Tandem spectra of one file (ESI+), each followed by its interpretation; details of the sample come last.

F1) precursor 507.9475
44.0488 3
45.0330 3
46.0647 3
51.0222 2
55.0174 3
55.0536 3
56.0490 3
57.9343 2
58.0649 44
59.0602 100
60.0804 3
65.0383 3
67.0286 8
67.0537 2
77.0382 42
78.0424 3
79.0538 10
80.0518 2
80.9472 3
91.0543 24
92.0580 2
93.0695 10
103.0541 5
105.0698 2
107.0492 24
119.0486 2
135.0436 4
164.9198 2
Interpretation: Fragments with one fitting formula: 107.0492 C7H7O+, 103.0541 C8H7+, 91.0543 C7H7+, 77.0382 C6H5+, 59.0602 C2H7N2+, 58.0649 C3H8N+. Possible markers: 91.0543 (benzyl or tropylium). No confident formula. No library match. Observed at 4.0 min.

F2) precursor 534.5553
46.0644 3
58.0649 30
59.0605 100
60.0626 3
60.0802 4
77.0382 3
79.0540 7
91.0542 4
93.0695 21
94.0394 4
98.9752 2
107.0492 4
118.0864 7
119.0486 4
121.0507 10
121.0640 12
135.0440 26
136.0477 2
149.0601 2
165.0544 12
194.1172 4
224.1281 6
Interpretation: Fragments with one fitting formula: 118.0864 C5H12NO2+, 93.0695 C7H9+, 79.0540 C6H7+, 59.0605 C2H7N2+, 58.0649 C3H8N+. No confident formula. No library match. Observed at 4.1 min.

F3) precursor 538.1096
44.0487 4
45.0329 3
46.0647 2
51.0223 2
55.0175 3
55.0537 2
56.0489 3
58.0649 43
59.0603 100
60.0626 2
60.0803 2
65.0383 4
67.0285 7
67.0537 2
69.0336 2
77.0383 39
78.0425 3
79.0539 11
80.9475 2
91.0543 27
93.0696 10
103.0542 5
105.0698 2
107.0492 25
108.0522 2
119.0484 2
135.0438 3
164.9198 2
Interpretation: Fragments with one fitting formula: 107.0492 C7H7O+, 103.0542 C8H7+, 93.0696 C7H9+, 91.0543 C7H7+, 79.0539 C6H7+, 77.0383 C6H5+, 59.0603 C2H7N2+, 58.0649 C3H8N+. Possible markers: 91.0543 (benzyl or tropylium). No confident formula. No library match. Observed at 4.1 min.

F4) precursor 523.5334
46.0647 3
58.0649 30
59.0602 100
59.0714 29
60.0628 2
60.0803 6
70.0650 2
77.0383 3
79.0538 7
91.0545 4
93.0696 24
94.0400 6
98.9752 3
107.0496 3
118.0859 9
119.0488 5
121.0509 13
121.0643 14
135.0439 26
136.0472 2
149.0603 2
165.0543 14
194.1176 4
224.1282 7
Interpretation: Fragments with one fitting formula: 119.0488 C8H7O+, 118.0859 C5H12NO2+, 94.0400 C4H4N3+, 93.0696 C7H9+, 59.0602 C2H7N2+, 58.0649 C3H8N+. No confident formula. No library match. Observed at 4.0 min.

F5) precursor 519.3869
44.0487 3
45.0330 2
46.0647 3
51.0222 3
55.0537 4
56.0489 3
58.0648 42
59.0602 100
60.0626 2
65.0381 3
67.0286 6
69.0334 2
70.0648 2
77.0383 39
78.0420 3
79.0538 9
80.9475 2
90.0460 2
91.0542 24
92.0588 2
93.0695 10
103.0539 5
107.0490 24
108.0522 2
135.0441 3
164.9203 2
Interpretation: Fragments with one fitting formula: 107.0490 C7H7O+, 103.0539 C8H7+, 93.0695 C7H9+, 91.0542 C7H7+, 77.0383 C6H5+, 59.0602 C2H7N2+, 58.0648 C3H8N+. Possible markers: 91.0542 (benzyl or tropylium). No confident formula. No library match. Observed at 4.0 min.

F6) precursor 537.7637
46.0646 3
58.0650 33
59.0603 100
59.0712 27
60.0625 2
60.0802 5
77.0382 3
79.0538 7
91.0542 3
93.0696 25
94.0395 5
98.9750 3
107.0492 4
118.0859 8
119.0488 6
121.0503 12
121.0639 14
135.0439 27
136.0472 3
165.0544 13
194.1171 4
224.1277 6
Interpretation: Fragments with one fitting formula: 119.0488 C8H7O+, 118.0859 C5H12NO2+, 93.0696 C7H9+, 59.0603 C2H7N2+, 58.0650 C3H8N+. No confident formula. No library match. Observed at 4.1 min.

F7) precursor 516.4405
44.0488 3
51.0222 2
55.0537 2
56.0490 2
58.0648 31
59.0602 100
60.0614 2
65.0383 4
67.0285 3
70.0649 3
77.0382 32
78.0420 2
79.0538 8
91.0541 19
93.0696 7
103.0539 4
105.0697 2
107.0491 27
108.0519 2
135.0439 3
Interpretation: Fragments with one fitting formula: 107.0491 C7H7O+, 93.0696 C7H9+, 91.0541 C7H7+, 79.0538 C6H7+, 77.0382 C6H5+, 59.0602 C2H7N2+, 58.0648 C3H8N+. Possible markers: 91.0541 (benzyl or tropylium). No confident formula. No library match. Observed at 4.2 min.

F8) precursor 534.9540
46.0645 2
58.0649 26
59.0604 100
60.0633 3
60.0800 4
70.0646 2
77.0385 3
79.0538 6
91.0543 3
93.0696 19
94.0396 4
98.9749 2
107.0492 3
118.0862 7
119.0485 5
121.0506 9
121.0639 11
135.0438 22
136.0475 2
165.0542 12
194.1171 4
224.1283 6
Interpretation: Fragments with one fitting formula: 118.0862 C5H12NO2+, 93.0696 C7H9+, 79.0538 C6H7+, 59.0604 C2H7N2+, 58.0649 C3H8N+. No confident formula. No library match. Observed at 4.2 min.

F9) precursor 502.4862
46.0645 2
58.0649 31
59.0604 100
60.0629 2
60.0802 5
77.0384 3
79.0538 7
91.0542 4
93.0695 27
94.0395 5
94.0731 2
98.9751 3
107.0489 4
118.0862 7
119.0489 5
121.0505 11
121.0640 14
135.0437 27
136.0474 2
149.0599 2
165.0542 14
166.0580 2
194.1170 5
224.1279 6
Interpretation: Fragments with one fitting formula: 118.0862 C5H12NO2+, 93.0695 C7H9+, 79.0538 C6H7+, 59.0604 C2H7N2+, 58.0649 C3H8N+. No confident formula. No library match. Observed at 4.1 min.

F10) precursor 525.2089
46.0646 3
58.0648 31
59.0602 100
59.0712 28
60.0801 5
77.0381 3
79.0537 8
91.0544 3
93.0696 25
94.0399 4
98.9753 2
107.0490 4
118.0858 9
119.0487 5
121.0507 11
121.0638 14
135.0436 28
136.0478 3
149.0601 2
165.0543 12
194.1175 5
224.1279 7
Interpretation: Fragments with one fitting formula: 93.0696 C7H9+, 59.0602 C2H7N2+, 58.0648 C3H8N+. No confident formula. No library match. Observed at 4.1 min.

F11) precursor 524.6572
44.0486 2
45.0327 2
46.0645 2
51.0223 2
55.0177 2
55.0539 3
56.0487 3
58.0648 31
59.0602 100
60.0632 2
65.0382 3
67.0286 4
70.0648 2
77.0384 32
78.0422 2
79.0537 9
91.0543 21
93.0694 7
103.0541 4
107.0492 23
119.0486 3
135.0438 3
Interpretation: Fragments with one fitting formula: 107.0492 C7H7O+, 91.0543 C7H7+, 77.0384 C6H5+, 59.0602 C2H7N2+, 58.0648 C3H8N+. Possible markers: 91.0543 (benzyl or tropylium). No confident formula. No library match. Observed at 4.2 min.

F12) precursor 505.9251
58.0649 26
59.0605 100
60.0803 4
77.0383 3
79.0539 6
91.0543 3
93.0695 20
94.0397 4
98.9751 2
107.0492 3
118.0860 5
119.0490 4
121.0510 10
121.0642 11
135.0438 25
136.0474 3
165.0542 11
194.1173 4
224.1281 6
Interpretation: Fragments with one fitting formula: 93.0695 C7H9+, 79.0539 C6H7+, 59.0605 C2H7N2+, 58.0649 C3H8N+. No confident formula. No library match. Observed at 4.2 min.

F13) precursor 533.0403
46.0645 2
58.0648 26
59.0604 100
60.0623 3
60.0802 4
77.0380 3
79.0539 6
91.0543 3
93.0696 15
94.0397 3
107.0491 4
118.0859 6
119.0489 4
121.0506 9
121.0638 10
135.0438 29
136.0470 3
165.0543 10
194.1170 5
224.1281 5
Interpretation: Fragments with one fitting formula: 93.0696 C7H9+, 79.0539 C6H7+, 59.0604 C2H7N2+, 58.0648 C3H8N+. No confident formula. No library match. Observed at 4.2 min.

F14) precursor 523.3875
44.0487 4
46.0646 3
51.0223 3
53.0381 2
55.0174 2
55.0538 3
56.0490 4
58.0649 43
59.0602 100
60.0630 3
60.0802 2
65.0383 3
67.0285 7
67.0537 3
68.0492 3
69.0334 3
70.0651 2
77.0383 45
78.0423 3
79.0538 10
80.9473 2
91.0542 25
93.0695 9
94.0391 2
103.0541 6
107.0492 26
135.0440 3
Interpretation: Fragments with one fitting formula: 107.0492 C7H7O+, 103.0541 C8H7+, 93.0695 C7H9+, 91.0542 C7H7+, 77.0383 C6H5+, 59.0602 C2H7N2+, 58.0649 C3H8N+. Possible markers: 91.0542 (benzyl or tropylium). Formula candidates: C33H51N2O3+ (score 0.15, explains 77%). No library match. Observed at 4.0 min.

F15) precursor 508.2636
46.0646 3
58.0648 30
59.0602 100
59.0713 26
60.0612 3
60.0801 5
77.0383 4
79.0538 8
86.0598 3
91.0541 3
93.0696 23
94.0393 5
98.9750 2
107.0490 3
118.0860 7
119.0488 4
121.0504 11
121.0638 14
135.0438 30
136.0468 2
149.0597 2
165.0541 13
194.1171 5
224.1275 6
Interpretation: Fragments with one fitting formula: 118.0860 C5H12NO2+, 93.0696 C7H9+, 59.0602 C2H7N2+, 58.0648 C3H8N+. No confident formula. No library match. Observed at 4.1 min.

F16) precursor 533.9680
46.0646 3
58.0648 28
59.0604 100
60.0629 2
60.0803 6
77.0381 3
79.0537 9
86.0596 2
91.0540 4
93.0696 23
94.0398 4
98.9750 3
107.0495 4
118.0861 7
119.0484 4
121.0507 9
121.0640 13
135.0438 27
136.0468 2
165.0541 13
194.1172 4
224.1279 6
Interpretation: Fragments with one fitting formula: 118.0861 C5H12NO2+, 93.0696 C7H9+, 59.0604 C2H7N2+, 58.0648 C3H8N+. No confident formula. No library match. Observed at 4.1 min.

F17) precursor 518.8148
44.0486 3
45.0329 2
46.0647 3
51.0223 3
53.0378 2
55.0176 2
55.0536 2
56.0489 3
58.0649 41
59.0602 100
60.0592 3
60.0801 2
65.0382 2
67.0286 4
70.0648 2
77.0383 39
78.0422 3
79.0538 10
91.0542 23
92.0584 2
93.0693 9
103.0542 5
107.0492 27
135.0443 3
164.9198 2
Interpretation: Fragments with one fitting formula: 107.0492 C7H7O+, 91.0542 C7H7+, 79.0538 C6H7+, 77.0383 C6H5+, 59.0602 C2H7N2+, 58.0649 C3H8N+. Possible markers: 91.0542 (benzyl or tropylium). No confident formula. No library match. Observed at 4.1 min.

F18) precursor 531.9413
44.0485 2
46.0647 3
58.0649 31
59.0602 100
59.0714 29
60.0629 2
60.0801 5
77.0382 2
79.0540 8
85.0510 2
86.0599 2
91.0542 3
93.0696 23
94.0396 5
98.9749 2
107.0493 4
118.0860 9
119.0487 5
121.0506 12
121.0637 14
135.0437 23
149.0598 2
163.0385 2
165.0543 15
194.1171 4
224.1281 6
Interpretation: Fragments with one fitting formula: 118.0860 C5H12NO2+, 93.0696 C7H9+, 79.0540 C6H7+, 59.0602 C2H7N2+, 58.0649 C3H8N+. No confident formula. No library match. Observed at 4.0 min.

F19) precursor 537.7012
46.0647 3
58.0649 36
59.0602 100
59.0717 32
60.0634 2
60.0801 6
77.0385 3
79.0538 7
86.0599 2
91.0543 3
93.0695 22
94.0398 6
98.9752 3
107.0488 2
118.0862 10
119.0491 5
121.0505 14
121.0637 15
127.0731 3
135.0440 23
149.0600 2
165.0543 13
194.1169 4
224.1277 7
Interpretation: Fragments with one fitting formula: 118.0862 C5H12NO2+, 94.0398 C4H4N3+, 93.0695 C7H9+, 79.0538 C6H7+, 59.0602 C2H7N2+, 58.0649 C3H8N+. No confident formula. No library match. Observed at 4.0 min.

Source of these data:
Study organism: Water
Study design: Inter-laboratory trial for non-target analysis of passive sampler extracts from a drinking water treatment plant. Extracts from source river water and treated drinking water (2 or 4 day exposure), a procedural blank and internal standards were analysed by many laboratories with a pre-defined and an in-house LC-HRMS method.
Material: drinking water passive sampler extract
Method: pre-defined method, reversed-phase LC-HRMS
